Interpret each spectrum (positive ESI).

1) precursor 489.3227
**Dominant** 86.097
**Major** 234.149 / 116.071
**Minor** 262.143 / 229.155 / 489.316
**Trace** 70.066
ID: Low-mass fragments fit 116.071 C5H10NO2+, 86.097 C5H12N+. Possible markers: 86.097 (leucine or isoleucine immonium). Retention 4.5 min.

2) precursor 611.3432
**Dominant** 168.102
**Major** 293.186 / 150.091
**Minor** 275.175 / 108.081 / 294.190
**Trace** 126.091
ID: Ion formula probably C33H47N4O7+. A better scan would help confirm this. Retention 4.5 min.
Fragment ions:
108.081 = C7H10N+
126.091 = C7H12NO+
150.091 = C9H12NO+
168.102 = C9H14NO2+
275.175 = C16H23N2O2+
293.186 = C16H25N2O3+

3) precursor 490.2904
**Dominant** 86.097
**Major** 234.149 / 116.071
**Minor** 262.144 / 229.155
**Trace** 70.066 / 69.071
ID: Ion formula probably C26H40N3O6+. Class: Carboxylic acids and derivatives. Retention 4.5 min.
Fragment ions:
70.066 = C4H8N+
86.097 = C5H12N+
116.071 = C5H10NO2+
229.155 = C11H21N2O3+
234.149 = C14H20NO2+
262.144 = C15H20NO3+

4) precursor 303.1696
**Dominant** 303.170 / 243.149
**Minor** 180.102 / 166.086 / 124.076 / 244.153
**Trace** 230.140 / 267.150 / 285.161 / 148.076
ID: Tentatively CCC1=C(C)C(=O)NC1=Cc1[nH]c(C)c(CCC(=O)O)c1C or a related isomer (C17H22N2O3, [M+H]+). Retention 4.6 min.
Chance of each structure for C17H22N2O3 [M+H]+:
CCC1=C(C)C(=O)NC1=Cc1[nH]c(C)c(CCC(=O)O)c1C (29%)
CCC1=C(CC)C(=Cc2[nH]cc(CCC(=O)O)c2C)NC1=O (5%)
CCC1=C(C)C(=O)NC1=Cc1cc(C)c(CCCC(=O)O)[nH]1 (4%)
not listed (62%)
Fragment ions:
124.076 = C7H10NO+
166.086 = C9H12NO2+
180.102 = C10H14NO2+
243.149 = C15H19N2O+ (C2H4O2 lost)
303.170 = C17H23N2O3+ (precursor)

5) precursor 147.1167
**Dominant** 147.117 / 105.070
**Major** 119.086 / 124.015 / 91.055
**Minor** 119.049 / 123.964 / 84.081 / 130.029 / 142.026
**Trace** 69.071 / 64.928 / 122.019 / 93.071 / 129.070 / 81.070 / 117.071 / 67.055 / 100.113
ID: Precursor loses C2H4 to 119.086, C3H6 to 105.070, C4H8 to 91.055. Low-mass fragments fit 119.086 C9H11+, 105.070 C8H9+, 93.071 C7H9+, 91.055 C7H7+, 81.070 C6H9+, 69.071 C5H9+, 67.055 C5H7+. Possible markers: 91.055 (benzyl or tropylium). Retention 4.6 min.

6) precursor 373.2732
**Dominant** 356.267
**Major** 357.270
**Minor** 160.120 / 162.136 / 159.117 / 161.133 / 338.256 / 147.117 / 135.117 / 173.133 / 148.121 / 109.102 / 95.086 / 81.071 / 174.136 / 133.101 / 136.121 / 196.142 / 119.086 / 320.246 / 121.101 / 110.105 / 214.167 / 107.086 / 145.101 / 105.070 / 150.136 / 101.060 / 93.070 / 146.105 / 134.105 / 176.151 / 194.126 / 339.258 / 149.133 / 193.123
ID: Ion formula probably C24H37O3+. Much of the strong signal is not assigned to this ion. Retention 4.6 min.

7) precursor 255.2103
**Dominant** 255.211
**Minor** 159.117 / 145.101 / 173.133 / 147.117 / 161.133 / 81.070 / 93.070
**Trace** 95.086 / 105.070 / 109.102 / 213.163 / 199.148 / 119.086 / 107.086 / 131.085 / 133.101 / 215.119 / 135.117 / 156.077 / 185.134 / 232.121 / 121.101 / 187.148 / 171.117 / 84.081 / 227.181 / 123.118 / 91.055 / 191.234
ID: Precursor loses C3H6 to 213.163, C4H8 to 199.148, C5H8 to 187.148. Low-mass fragments fit 173.133 C13H17+, 171.117 C13H15+, 161.133 C12H17+, 159.117 C12H15+, 147.117 C11H15+, 145.101 C11H13+, 135.117 C10H15+, 133.101 C10H13+, 131.085 C10H11+, 123.118 C9H15+, 121.101 C9H13+, 119.086 C9H11+, 109.102 C8H13+, 107.086 C8H11+, 105.070 C8H9+, 95.086 C7H11+, 93.070 C7H9+, 91.055 C7H7+, 81.070 C6H9+. Retention 4.6 min.

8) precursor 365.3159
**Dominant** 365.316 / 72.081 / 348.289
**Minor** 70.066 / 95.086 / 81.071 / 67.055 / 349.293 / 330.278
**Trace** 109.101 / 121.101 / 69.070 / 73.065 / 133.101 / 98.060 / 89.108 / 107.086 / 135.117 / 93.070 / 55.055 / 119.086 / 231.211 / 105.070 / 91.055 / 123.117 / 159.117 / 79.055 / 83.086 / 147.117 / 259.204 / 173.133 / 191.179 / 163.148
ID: A weak lead: FA 18:3;O amide of putrescine, C22H40N2O2, [M+H]+. Retention 4.6 min.
Fragment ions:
55.055 = C4H7+
67.055 = C5H7+
69.070 = C5H9+
70.066 = C4H8N+
72.081 = C4H10N+
73.065 = C4H9O+
81.071 = C6H9+
89.108 = C4H13N2+
91.055 = C7H7+
93.070 = C7H9+
95.086 = C7H11+
98.060 = C5H8NO+
105.070 = C8H9+
107.086 = C8H11+
109.101 = C8H13+
119.086 = C9H11+
121.101 = C9H13+
123.117 = C9H15+
133.101 = C10H13+
135.117 = C10H15+
231.211 = C17H27+
348.289 = C22H38NO2+ (NH3 lost)
365.316 = C22H41N2O2+ (precursor)

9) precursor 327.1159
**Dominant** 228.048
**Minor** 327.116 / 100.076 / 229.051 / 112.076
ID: Formula candidates: C18H19N2O2S+ 0.66; C12H20N2NaO7+ 0.11. Top candidate: [M+H]+ of C18H18N2O2S. If C18H19N2O2S+: assigned ions: 228.048 C13H10NOS+, 112.076 C6H10NO+, 100.076 C5H10NO+. Retention 4.6 min.

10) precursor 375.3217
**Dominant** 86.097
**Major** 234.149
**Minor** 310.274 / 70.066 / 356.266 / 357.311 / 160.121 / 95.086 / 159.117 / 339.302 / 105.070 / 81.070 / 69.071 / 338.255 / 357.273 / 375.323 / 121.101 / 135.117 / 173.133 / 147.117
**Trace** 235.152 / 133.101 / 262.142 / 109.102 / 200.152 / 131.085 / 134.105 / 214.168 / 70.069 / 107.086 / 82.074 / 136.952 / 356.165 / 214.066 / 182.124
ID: Ion formula probably C20H43N2O4+. A better scan would help confirm this. Retention 4.7 min.
Fragment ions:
69.071 = C5H9+
70.066 = C4H8N+
81.070 = C6H9+
86.097 = C5H12N+
95.086 = C7H11+
105.070 = C8H9+
107.086 = C8H11+
109.102 = C8H13+
121.101 = C9H13+
131.085 = C10H11+
133.101 = C10H13+
135.117 = C10H15+
147.117 = C11H15+
159.117 = C12H15+
173.133 = C13H17+
310.274 = C19H36NO2+ (CH7NO2 lost)
339.302 = C20H39N2O2+ (2 H2O lost)
357.311 = C20H41N2O3+ (H2O lost)
375.323 = C20H43N2O4+ (precursor)

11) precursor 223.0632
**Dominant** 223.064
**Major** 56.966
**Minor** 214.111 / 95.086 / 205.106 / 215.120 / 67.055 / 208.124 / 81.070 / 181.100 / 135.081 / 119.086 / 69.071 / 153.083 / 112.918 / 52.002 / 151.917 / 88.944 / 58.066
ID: Low-mass fragments fit 135.081 C9H11O+, 119.086 C9H11+, 95.086 C7H11+, 81.070 C6H9+, 69.071 C5H9+, 67.055 C5H7+, 58.066 C3H8N+. Retention 4.7 min.

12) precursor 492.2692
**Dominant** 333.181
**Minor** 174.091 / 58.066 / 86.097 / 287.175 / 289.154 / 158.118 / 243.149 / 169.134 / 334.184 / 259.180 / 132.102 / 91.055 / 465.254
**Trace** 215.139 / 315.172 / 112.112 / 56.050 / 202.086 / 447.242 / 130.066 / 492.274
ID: Ion formula probably C25H38N3O7+. Retention 4.7 min.
Fragment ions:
56.050 = C3H6N+
58.066 = C3H8N+
86.097 = C5H12N+
91.055 = C7H7+
112.112 = C7H14N+
132.102 = C6H14NO2+
158.118 = C8H16NO2+
169.134 = C9H17N2O+
174.091 = C11H12NO+
215.139 = C10H19N2O3+
243.149 = C15H19N2O+
259.180 = C16H23N2O+
287.175 = C17H23N2O2+
289.154 = C16H21N2O3+
333.181 = C18H25N2O4+
492.274 = C25H38N3O7+ (precursor)

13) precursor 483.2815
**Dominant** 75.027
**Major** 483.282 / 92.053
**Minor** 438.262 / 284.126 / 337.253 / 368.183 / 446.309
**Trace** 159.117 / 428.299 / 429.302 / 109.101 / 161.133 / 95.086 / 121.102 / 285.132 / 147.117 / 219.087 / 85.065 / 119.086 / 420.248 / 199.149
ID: Ion formula C26H40N2NaO5+; adduct and structure open. Another ion of the same compound would help confirm this. Much of the strong signal is not assigned to this ion. Retention 4.7 min.

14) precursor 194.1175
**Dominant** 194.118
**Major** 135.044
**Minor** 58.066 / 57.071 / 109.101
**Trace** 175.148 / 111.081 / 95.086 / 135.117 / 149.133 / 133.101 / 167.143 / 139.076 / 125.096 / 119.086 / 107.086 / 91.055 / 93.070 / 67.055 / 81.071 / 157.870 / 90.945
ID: Ion C11H16NO2+, likely [M]+ of C11H16NO2; structure open. Retention 4.8 min.
Chance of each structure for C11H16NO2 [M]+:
(4-carboxyphenyl)methyl-trimethylazanium, C[N+](C)(C)Cc1ccc(C(=O)O)cc1 (46%)
not listed (54%)
Fragment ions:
57.071 = C4H9+
58.066 = C3H8N+
67.055 = C5H7+
81.071 = C6H9+
91.055 = C7H7+
93.070 = C7H9+
95.086 = C7H11+ (C4H5NO2 lost)
107.086 = C8H11+ (C3H5NO2 lost)
109.101 = C8H13+ (C3H3NO2 lost)
111.081 = C7H11O+ (C4H5NO lost)
119.086 = C9H11+ (C2H5NO2 lost)
125.096 = C8H13O+ (C3H3NO lost)
133.101 = C10H13+ (CH3NO2 lost)
135.044 = C8H7O2+ (C3H9N lost)
135.117 = C10H15+ (CHNO2 lost)
139.076 = C8H11O2+ (C3H5N lost)
194.118 = C11H16NO2+ (precursor)

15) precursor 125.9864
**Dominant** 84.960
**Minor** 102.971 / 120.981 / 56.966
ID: Likely calcium adduct ion: CaC3H4NO2+. Retention 4.8 min.

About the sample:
Organism or sample type: Rattus norvegicus
MS platform: Q Exactive
Preparation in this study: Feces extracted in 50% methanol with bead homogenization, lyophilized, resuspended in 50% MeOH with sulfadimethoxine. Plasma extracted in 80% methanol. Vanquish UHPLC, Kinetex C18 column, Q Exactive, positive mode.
Strain: Sprague Dawley
Material: feces
Method: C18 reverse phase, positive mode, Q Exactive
Extract: methanol-water methanol-water (1:1)
Time: time point 1
Latitude and longitude as deposited: 42.06 N, 87.67 W
Treatment: prebiotic diet (GOS and polydextrose)
Title: ONR Primary - Stool and Plasma
